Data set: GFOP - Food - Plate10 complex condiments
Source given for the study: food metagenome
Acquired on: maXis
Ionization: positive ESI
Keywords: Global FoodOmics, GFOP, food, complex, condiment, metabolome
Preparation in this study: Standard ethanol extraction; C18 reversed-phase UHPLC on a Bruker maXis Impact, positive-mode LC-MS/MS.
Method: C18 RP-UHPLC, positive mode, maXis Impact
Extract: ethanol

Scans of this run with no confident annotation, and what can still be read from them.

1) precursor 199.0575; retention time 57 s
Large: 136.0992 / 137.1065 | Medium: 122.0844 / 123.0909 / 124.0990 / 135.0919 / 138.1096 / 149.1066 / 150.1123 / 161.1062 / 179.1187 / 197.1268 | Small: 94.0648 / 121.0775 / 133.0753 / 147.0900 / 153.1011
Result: No formula scored well. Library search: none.

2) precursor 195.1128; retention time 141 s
Large: 135.0914 [C8H11N2+] / 147.0899 | Medium: 118.0656 [C8H8N+] / 135.0459 / 136.0937 / 149.1084 / 159.0949 / 177.1022 [C10H13N2O+] / 195.1117 [precursor]
Result: Best ion formula, uncertain: C10H15N2O2+. The call may need more than this one scan. Estimated probability 0.76.

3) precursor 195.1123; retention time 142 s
Large: 135.0915 [C8H11N2+] / 147.0912 [C9H11N2+] / 149.1062 [C9H13N2+] | Medium: 107.0471 / 135.0441 [C8H7O2+] / 136.0975 / 159.0935 / 177.1002 / 195.1134 [precursor] | Small: 118.0610
Result: Likely formula C10H14N2O2 ([M+H]+, ion C10H15N2O2+). Estimated probability 0.89.

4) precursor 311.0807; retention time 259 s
Large: 108.0443 [C6H6NO+] / 156.0103 [C6H6NO2S+] / 156.0774 [C6H10N3O2+] | Medium: 92.0499 [C6H6N+] / 127.0502 [C5H7N2O2+] / 147.0924 [C9H11N2+] / 154.0599 [C6H8N3O2+] / 155.0689 / 157.0793 / 173.0593 / 218.0217 [C6H8N3O4S+] / 245.1041 [C12H13N4O2+] / 249.1235 / 311.0819 [precursor] | Small: 124.0487 / 125.0557 / 157.0131 / 161.1081 / 189.1013 / 230.0789 / 246.1070
Result: Likely Sulfadimethoxine, COc1cc(NS(=O)(=O)c2ccc(N)cc2)nc(OC)n1 (C12H14N4O4S, [M+H]+). Likely class: Benzene and substituted derivatives. Estimated probability 0.78.
Candidates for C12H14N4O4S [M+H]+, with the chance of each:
- Sulfadimethoxine, COc1cc(NS(=O)(=O)c2ccc(N)cc2)nc(OC)n1, p=0.78
- sulphamoprine, COc1cc(OC)nc(NS(=O)(=O)c2ccc(N)cc2)n1, p=0.09
- Sulfadoxine, COc1ncnc(NS(=O)(=O)c2ccc(N)cc2)c1OC, p=0.05
- something else, p=0.08

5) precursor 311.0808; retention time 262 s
Large: 108.0440 [C6H6NO+] / 156.0113 [C6H6NO2S+] / 156.0766 [C6H10N3O2+] | Medium: 92.0493 [C6H6N+] / 154.0606 [C6H8N3O2+] / 155.0683 / 157.0791 / 173.0586 / 218.0229 [C6H8N3O4S+] / 245.1033 [C12H13N4O2+] / 311.0802 [precursor] | Small: 93.0544 / 109.0473 / 110.0598 / 120.0550 / 124.0512 / 125.0579 / 126.0664 / 127.0498 / 140.0437 / 141.0534 [C7H9O3+] / 157.0141 / 158.0075 / 230.0794 / 236.0348 / 246.1056
Result: Likely Sulfadimethoxine, COc1cc(NS(=O)(=O)c2ccc(N)cc2)nc(OC)n1 (C12H14N4O4S, [M+H]+). Likely class: Benzene and substituted derivatives. Estimated probability 0.79.
Candidates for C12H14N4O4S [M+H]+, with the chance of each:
- Sulfadimethoxine, COc1cc(NS(=O)(=O)c2ccc(N)cc2)nc(OC)n1, p=0.79
- sulphamoprine, COc1cc(OC)nc(NS(=O)(=O)c2ccc(N)cc2)n1, p=0.09
- Sulfadoxine, COc1ncnc(NS(=O)(=O)c2ccc(N)cc2)c1OC, p=0.05
- something else, p=0.07

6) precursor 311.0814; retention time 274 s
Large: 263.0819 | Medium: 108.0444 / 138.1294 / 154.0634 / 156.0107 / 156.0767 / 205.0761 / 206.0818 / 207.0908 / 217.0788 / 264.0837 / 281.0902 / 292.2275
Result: The ion is C12H15N4O4S+.

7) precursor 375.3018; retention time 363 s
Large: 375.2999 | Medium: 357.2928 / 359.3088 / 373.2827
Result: Best ion formula, uncertain: C23H39N2O2+. A better scan would help confirm this.

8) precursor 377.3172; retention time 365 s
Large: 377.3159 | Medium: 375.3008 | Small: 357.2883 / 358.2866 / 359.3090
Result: Best ion formula, uncertain: C23H41N2O2+.

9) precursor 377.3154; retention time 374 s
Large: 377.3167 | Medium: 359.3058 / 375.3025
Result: Best ion formula, uncertain: C23H41N2O2+. A better scan would help confirm this.

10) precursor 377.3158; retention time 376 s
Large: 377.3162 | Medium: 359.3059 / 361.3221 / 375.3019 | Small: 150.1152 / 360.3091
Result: The ion is C23H41N2O2+.

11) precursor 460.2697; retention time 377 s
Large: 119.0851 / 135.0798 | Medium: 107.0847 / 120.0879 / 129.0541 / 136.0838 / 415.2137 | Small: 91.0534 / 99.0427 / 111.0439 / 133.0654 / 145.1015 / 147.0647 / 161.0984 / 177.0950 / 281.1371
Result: By mass alone: 119.0851 C9H11+, 107.0847 C8H11+. No formula scored well. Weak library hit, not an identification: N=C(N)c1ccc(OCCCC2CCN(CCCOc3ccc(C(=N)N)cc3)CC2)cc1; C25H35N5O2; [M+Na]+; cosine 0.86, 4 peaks.

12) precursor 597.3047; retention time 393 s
Large: 337.2738 [C21H37O3+] / 338.2768 | Medium: 155.0103 [C3H8O5P+] / 261.0381 | Small: 95.0867 / 98.9833 / 107.0818 / 109.0272 / 109.1009 / 121.1014 / 123.1196 / 133.0948 / 149.1302 / 150.1359 / 161.1328 / 163.1498 / 173.0202 / 245.2237 / 263.2337 / 264.2375 / 317.0629 / 319.2608 / 335.0764 / 336.0781 / 339.2807 / 594.2786
Result: Tentatively the lipid LPI 18:2 (C27H49O12P, [M+H]+). Estimated probability 0.67.

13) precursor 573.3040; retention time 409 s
Large: 313.2731 [C19H37O3+] / 314.2751 | Medium: 104.1057 / 155.0100 [C3H8O5P+] / 342.2765 | Small: 98.9818 / 184.0719 / 239.2345 / 329.2444 / 400.2761
Result: Probably LPI 16:0, C25H49O12P, as [M+H]+. Estimated probability 0.88.

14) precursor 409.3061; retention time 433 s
Large: 130.0492 [C5H8NO3+] / 147.0750 | Medium: 84.0446 [C4H6NO+] / 101.0696 / 129.0677 / 157.0992 / 163.1459 / 263.2375 [C18H31O+] / 269.1851 [C14H25N2O3+]
Result: Tentatively the lipid FA 18:2 amide of glutamine (C23H40N2O4, [M+H]+). Estimated probability 0.52.

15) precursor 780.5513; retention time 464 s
Large: 184.0728 / 780.5527 [precursor] | Medium: 146.9809 [C2H5NaO4P+] / 185.0755 / 575.5045 [C37H67O4+] / 597.4793 / 598.4830 / 721.4814 / 722.4759 [C38H70NNaO8P+] | Small: 86.0971 [C5H12N+] / 389.3036 / 469.3170 / 576.5179 / 599.4903 / 600.4923
Result: Best ion formula, uncertain: C42H80NNaO8P+. Likely class: Glycerophospholipids. Estimated probability 0.62.
